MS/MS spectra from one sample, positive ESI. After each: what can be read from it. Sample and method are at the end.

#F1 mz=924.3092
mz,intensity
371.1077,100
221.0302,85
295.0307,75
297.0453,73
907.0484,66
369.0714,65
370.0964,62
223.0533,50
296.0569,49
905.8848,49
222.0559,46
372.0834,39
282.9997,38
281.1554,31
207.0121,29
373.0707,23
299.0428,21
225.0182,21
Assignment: Reads as siloxane background ion. This scan alone may not settle the call. Retention time: 4098 s.

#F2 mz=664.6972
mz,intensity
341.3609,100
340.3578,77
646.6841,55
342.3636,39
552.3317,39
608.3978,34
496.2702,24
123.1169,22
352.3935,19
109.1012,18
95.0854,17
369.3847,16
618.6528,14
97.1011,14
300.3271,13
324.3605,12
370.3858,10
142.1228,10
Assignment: By mass alone: 142.1228 C8H16NO+, 123.1169 C9H15+, 109.1012 C8H13+, 97.1011 C7H13+, 95.0854 C7H11+. Retention time: 4184 s.

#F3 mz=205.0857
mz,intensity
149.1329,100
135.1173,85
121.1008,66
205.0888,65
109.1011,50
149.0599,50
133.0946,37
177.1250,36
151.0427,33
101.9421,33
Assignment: Ion formula probably C12H13O3+. This scan alone may not settle the call. Retention time: 4051 s.

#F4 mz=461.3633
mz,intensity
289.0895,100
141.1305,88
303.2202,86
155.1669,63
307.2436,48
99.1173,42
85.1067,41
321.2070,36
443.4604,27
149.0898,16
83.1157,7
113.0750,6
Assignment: Composition C29H49O4+; not identified further. This scan alone may not settle the call. Some main peaks are unassigned, so the spectrum may be mixed. Retention time: 4138 s.

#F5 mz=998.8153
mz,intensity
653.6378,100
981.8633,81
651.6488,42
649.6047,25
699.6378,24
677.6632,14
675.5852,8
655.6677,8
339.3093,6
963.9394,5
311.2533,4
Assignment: Composition C65H108NO6+; not identified further. This scan alone may not settle the call. Retention time: 4247 s.

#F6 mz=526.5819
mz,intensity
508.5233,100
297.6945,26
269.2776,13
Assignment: Reads as inorganic or metal-containing ion. Retention time: 3996 s.

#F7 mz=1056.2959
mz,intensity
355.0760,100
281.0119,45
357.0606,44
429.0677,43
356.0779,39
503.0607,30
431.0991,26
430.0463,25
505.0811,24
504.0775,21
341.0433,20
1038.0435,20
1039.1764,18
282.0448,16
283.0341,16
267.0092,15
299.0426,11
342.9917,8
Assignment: Reads as siloxane background ion. This scan alone may not settle the call. Retention time: 4150 s.

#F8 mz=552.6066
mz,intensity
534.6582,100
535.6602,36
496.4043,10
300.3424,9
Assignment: Ion formula probably C37H78NO+. Retention time: 4375 s.

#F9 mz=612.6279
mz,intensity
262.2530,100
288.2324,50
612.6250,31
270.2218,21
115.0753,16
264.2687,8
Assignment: Tentative formulas, best first: C39H82NO3+ (score 0.88, explains 95%). The first would be C39H81NO3 as [M+H]+. If C39H82NO3+: assigned ions: 264.2687 C18H34N+, 262.2530 C18H32N+, 115.0753 C6H11O2+. Retention time: 3914 s.

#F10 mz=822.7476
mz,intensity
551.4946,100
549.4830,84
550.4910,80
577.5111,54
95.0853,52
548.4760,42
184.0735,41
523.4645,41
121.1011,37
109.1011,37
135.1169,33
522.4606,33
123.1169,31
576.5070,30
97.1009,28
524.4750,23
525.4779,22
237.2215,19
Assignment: By mass alone: 135.1169 C10H15+, 123.1169 C9H15+, 121.1011 C9H13+, 109.1011 C8H13+, 97.1009 C7H13+, 95.0853 C7H11+. Retention time: 4240 s.

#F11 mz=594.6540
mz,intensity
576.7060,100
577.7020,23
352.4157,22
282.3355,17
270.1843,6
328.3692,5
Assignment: Ion formula probably C40H84NO+. Retention time: 4271 s.

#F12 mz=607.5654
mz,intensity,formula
607.5664,100,C39H75O4+ (precursor)
95.0854,46,C7H11+
109.1012,36,C8H13+
97.1010,24,C7H13+
123.1169,22,C9H15+
267.2685,19,C18H35O+
111.1168,15,C8H15+
309.2791,11,C20H37O2+
137.1327,10,C10H17+
249.2581,5,C18H33+
151.1483,4,C11H19+
125.1326,3,C9H17+
165.1640,2,C12H21+
268.2722,2,
96.0887,2,
110.1044,2,
Assignment: Composition C39H75O4+; not identified further. Retention time: 3959 s.

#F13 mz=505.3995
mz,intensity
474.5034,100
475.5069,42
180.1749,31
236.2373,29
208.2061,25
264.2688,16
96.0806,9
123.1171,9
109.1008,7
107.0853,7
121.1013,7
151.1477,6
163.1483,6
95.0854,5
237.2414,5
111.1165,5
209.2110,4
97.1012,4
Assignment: By mass alone: 163.1483 C12H19+, 151.1477 C11H19+, 123.1171 C9H15+, 121.1013 C9H13+, 109.1008 C8H13+, 107.0853 C8H11+, 96.0806 C6H10N+, 95.0854 C7H11+. Retention time: 4064 s.

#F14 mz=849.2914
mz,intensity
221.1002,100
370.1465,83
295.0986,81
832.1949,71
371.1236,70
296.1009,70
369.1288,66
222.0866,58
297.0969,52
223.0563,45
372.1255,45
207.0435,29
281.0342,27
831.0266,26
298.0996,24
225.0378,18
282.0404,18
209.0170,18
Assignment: Reads as siloxane background ion. This scan alone may not settle the call. Retention time: 4039 s.

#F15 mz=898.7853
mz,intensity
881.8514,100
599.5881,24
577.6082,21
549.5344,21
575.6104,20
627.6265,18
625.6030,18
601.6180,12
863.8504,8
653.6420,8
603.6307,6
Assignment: Ion formula probably C57H104NO6+. Retention time: 4267 s.

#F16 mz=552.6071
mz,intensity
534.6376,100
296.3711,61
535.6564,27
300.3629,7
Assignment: Ion formula probably C37H78NO+. Retention time: 4315 s.

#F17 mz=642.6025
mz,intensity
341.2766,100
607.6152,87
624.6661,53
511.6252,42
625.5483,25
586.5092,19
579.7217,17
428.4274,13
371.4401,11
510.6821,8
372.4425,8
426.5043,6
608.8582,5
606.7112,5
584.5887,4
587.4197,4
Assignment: Ion formula probably C39H80NO5+. Some main peaks are unassigned, so the spectrum may be mixed. Retention time: 3960 s.

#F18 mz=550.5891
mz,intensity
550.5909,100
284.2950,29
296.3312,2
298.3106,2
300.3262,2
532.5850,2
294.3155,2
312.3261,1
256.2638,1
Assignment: Tentative formulas, best first: C37H76NO+ (score 0.48, explains 93%). Retention time: 4022 s.

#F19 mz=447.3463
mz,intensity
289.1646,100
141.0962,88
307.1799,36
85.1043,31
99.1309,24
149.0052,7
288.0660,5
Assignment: Ion formula probably C28H47O4+. Some main peaks are unassigned, so the spectrum may be mixed. Retention time: 4077 s.

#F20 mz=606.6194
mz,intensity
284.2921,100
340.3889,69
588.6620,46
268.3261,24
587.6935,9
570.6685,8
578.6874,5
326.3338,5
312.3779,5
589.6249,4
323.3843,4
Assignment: Ion formula probably C40H80NO2+. This scan alone may not settle the call. Retention time: 4025 s.

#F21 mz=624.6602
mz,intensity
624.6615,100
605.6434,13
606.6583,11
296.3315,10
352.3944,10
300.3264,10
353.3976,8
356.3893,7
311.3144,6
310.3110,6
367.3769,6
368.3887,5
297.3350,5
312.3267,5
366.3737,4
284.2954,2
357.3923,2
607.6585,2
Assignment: Unknown. Retention time: 3933 s.

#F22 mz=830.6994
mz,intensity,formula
184.0598,100,C8H10NO4+
812.8466,23,
689.6747,11,
811.9122,5,
Assignment: A weak lead: PC O-40:1, C48H96NO7P, [M+H]+. Retention time: 4044 s.

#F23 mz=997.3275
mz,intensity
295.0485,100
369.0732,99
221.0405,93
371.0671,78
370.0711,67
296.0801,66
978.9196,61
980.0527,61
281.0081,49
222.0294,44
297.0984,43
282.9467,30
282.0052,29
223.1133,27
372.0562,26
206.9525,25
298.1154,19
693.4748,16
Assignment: Reads as siloxane background ion. This scan alone may not settle the call. Retention time: 4146 s.

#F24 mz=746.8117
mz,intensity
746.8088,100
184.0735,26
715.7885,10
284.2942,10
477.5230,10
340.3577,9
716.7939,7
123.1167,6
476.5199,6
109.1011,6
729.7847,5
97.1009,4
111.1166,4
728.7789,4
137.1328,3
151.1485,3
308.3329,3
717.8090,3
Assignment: Losses from the precursor: NH3 to 729.7847. By mass alone: 151.1485 C11H19+, 137.1328 C10H17+, 123.1167 C9H15+, 111.1166 C8H15+, 109.1011 C8H13+, 97.1009 C7H13+. Retention time: 4404 s.

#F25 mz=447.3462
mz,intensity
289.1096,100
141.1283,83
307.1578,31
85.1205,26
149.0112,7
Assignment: Ion formula probably C28H47O4+. This scan alone may not settle the call. Some main peaks are unassigned, so the spectrum may be mixed. Retention time: 4394 s.

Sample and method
Source: Homo sapiens
Acquired on: LTQ Orbitrap Velos
Method: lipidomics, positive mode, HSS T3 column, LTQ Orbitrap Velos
Time: 36 h
Extract: MPLEx chloroform phase (lipids)
Treatment: icMERS-CoV infection
Material: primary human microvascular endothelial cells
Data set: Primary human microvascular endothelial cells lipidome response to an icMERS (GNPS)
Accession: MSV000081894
